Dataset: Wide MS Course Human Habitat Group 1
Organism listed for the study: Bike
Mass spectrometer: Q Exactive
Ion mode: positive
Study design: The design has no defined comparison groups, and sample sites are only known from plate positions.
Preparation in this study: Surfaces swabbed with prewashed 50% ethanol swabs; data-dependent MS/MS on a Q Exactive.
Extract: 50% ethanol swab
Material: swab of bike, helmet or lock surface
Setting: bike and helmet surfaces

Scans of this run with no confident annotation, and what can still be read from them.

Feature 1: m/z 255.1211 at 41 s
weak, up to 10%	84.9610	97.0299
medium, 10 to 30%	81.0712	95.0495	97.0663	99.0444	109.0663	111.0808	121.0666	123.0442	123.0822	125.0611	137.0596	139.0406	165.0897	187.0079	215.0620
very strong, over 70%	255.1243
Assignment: Small ions: 123.0442 C7H7O2+, 111.0808 C7H11O+, 99.0444 C5H7O2+, 95.0495 C6H7O+. No confident formula. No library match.

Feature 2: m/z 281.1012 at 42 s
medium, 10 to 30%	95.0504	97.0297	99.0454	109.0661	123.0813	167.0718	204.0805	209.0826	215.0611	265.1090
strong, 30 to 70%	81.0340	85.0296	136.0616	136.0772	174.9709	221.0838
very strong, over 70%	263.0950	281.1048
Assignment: Small ions: 136.0616 C5H6N5+, 81.0340 C5H5O+. No confident formula. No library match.

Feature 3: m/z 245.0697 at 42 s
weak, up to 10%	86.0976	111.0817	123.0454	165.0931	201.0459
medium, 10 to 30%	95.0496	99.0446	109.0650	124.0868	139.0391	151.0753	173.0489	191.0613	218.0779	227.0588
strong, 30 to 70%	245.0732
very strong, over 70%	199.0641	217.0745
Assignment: Likely metal adduct ion. A better scan would help confirm this.

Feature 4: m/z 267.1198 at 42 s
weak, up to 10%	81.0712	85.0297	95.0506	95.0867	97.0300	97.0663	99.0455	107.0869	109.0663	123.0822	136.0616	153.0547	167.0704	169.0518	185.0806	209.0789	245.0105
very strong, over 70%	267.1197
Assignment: Ion formula probably C12H20NaO5+. A better scan would help confirm this.

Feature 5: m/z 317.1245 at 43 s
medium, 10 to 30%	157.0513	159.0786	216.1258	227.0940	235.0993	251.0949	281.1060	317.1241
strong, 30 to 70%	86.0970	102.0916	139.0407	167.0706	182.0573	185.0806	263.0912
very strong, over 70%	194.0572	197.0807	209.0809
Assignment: Small ions: 167.0706 C9H11O3+, 102.0916 C5H12NO+, 86.0970 C5H12N+. Formula candidates: C15H17N4O4+ (68% of fragment height). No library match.

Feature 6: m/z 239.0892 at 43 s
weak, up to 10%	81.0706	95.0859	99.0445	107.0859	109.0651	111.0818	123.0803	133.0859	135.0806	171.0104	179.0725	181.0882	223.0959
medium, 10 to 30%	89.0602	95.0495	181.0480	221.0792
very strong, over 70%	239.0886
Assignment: Mass differences fit H2O to 221.0792. Likely formula C10H16O5 ([M+Na]+, ion C10H16NaO5+).

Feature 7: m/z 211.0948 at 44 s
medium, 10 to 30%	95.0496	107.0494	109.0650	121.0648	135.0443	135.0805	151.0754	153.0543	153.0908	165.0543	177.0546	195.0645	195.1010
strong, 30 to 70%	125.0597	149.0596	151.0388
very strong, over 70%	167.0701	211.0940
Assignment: Mass differences fit C2H6O to 165.0543. Ion formula probably C9H16NaO4+. The call may need more than this one scan.

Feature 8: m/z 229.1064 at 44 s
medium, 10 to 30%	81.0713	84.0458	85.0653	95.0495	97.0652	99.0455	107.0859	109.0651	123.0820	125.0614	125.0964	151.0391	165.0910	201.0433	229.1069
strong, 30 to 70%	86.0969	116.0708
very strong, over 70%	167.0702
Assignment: Mass differences fit CH2O2 + H2O to 165.0910, C5H8O4 to 97.0652. Small ions: 109.0651 C7H9O+, 107.0859 C8H11+, 97.0652 C6H9O+, 95.0495 C6H7O+, 86.0969 C5H12N+. No confident formula. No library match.

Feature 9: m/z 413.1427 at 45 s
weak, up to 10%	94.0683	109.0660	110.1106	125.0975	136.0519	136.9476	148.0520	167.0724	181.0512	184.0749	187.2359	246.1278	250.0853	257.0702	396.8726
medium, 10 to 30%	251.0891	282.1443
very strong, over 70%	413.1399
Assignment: Mass differences fit C6H10O5 to 251.0891. Ion formula C17H26NaO10+; adduct and structure open. A better scan would help confirm this.

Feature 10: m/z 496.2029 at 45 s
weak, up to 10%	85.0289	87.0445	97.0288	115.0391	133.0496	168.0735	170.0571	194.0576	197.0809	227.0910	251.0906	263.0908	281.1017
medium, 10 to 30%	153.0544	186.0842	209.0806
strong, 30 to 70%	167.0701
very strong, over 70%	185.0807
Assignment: Fragment formulas: 209.0806 C11H13O4+, 185.0807 C9H13O4+, 167.0701 C9H11O3+, 153.0544 C8H9O3+, 115.0391 C5H7O3+, 97.0288 C5H5O2+. Likely COc1cc(OC2OC(COC3OCC(O)C(O)C3O)C(O)C(O)C2O)cc(OC)c1OC or a close isomer (C20H30O13, [M+NH4]+). Likely class: Organooxygen compounds.

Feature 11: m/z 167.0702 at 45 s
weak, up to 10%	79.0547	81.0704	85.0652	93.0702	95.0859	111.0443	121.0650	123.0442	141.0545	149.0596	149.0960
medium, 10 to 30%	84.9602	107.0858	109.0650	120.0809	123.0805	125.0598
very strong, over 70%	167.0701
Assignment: Mass differences fit H2O to 149.0596, C2H2O to 125.0598, CH2O2 to 121.0650, C3H2O3 to 81.0704. Small ions: 125.0598 C7H9O2+, 123.0442 C7H7O2+, 109.0650 C7H9O+, 107.0858 C8H11+, 81.0704 C6H9+. No confident formula. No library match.

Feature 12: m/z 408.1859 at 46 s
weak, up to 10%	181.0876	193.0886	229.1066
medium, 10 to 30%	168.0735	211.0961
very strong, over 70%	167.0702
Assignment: Tentatively COc1cc(CC(O)CO)cc(OC)c1OC1OC(CO)C(O)C(O)C1O or a related isomer (C17H26O10, [M+NH4]+).
Ranked candidates for C17H26O10 [M+NH4]+: COc1cc(CC(O)CO)cc(OC)c1OC1OC(CO)C(O)C(O)C1O, p=53% | Todatriol glucoside, COc1cc(CC(O)COC2OC(CO)C(O)C(O)C2O)cc(O)c1OC, p=10% | COc1cc(CC(O)COC2OC(CO)C(O)C(O)C2O)cc(OC)c1O, p=6% | other, p=31%

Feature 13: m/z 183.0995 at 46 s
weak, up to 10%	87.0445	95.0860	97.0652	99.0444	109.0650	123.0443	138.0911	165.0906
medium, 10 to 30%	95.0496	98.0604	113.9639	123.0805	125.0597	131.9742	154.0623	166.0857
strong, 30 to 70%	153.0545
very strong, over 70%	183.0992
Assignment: Small ions: 153.0545 C8H9O3+, 138.0911 C8H12NO+, 125.0597 C7H9O2+, 109.0650 C7H9O+, 87.0445 C4H7O2+. No confident formula. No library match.

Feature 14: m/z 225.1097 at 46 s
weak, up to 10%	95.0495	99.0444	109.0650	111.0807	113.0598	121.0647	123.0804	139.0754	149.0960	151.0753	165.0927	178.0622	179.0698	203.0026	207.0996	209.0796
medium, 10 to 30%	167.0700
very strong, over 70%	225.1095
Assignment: Mass differences fit H2O to 207.0996. Likely formula C10H18O4 ([M+Na]+, ion C10H18NaO4+).

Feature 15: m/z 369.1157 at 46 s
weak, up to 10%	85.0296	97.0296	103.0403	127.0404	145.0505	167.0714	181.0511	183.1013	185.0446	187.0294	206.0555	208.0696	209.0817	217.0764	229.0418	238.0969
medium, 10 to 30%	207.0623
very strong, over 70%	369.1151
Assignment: Mass differences fit C6H10O5 to 207.0623. Likely formula C15H22O9 ([M+Na]+, ion C15H22NaO9+). Likely class: Organooxygen compounds.

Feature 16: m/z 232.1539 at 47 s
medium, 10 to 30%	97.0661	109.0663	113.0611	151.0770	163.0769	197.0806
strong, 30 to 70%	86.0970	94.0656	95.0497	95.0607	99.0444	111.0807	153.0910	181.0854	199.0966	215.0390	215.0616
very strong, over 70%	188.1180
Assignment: Mass differences fit C6H10O4 to 86.0970. Ion formula probably C11H22NO4+. Much of the strong signal is not assigned to this ion.

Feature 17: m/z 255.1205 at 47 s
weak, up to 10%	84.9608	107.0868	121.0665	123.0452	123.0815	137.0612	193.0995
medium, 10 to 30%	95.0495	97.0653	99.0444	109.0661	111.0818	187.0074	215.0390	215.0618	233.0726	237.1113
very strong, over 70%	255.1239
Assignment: Mass differences fit H2O to 237.1113. Small ions: 99.0444 C5H7O2+, 97.0653 C6H9O+. No confident formula. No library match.

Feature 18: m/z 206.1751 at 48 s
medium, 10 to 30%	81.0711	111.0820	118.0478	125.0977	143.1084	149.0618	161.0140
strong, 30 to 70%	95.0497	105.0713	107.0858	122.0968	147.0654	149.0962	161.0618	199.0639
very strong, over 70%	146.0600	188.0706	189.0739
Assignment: Fragment formulas: 107.0858 C8H11+, 95.0497 C6H7O+. Ion formula probably C10H24NO3+. Much of the strong signal is not assigned to this ion.

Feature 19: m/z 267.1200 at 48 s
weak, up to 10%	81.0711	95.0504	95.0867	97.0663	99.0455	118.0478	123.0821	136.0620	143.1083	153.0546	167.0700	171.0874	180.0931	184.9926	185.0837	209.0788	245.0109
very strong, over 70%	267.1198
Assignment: Ion formula probably C12H20NaO5+. A better scan would help confirm this.

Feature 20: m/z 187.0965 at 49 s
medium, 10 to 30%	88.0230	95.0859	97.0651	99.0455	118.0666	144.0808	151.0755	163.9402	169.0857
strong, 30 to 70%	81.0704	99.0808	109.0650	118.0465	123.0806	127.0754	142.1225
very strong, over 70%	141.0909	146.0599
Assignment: Mass differences fit H2O to 169.0857, 2 H2O to 151.0755, CH2O2 to 141.0909, C2H4O2 to 127.0754. Likely formula C9H14O4 ([M+H]+, ion C9H15O4+).

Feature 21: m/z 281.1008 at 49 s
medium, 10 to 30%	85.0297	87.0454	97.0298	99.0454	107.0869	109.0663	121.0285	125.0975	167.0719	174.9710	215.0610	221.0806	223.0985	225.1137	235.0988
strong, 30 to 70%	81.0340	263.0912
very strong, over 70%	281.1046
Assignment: Mass differences fit H2O to 263.0912, C2H4O2 to 221.0806. Small ions: 81.0340 C5H5O+. Formula candidates: C14H17O6+ (27% of fragment height). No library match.

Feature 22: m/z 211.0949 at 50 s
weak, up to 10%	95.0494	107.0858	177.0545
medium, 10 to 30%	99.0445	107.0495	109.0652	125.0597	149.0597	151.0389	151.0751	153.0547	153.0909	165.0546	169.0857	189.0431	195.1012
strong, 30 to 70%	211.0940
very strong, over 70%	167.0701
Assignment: Mass differences fit C2H2O to 169.0857, C2H4O2 to 151.0751. Small ions: 153.0547 C8H9O3+, 125.0597 C7H9O2+, 109.0652 C7H9O+, 107.0495 C7H7O+, 99.0445 C5H7O2+. No confident formula. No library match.

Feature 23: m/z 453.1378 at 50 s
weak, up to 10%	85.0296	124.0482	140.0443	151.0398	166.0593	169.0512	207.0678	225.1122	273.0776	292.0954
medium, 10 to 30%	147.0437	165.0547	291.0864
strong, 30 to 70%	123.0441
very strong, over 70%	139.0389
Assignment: Mass differences fit C6H10O5 to 291.0864. Main product ions: 139.0389 C7H7O3+, 123.0441 C7H7O2+. Tentatively Catechin 7-O-glucopyranoside, OCC1OC(Oc2cc(O)c3c(c2)OC(c2ccc(O)c(O)c2)C(O)C3)C(O)C(O)C1O or a related isomer (C21H24O11, [M+H]+). Likely class: Flavonoids.
Ranked candidates for C21H24O11 [M+H]+: Catechin 7-O-glucopyranoside, OCC1OC(Oc2cc(O)c3c(c2)OC(c2ccc(O)c(O)c2)C(O)C3)C(O)C(O)C1O, p=50% | Catechin-5-O-glucoside, OCC1OC(Oc2cc(O)cc3c2CC(O)C(c2ccc(O)c(O)c2)O3)C(O)C(O)C1O, p=17% | Catechin 4'-O-glucopyranoside, OCC1OC(Oc2ccc(C3Oc4cc(O)cc(O)c4CC3O)cc2O)C(O)C(O)C1O, p=7% | Catechin 3'-glucoside, OCC1OC(Oc2cc(C3Oc4cc(O)cc(O)c4CC3O)ccc2O)C(O)C(O)C1O, p=5% | other, p=21%

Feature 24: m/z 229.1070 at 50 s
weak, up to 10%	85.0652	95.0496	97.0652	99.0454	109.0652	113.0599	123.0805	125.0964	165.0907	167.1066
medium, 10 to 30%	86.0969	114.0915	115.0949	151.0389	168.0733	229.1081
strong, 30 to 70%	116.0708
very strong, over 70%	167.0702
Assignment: Small ions: 113.0599 C6H9O2+, 109.0652 C7H9O+, 97.0652 C6H9O+, 95.0496 C6H7O+, 86.0969 C5H12N+. No confident formula. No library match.

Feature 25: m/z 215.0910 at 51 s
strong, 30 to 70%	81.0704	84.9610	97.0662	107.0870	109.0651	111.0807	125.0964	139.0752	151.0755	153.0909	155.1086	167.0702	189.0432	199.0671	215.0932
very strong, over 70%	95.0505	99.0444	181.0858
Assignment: Mass differences fit CH2O2 + H2O to 151.0755. Ion formula probably C10H15O5+.
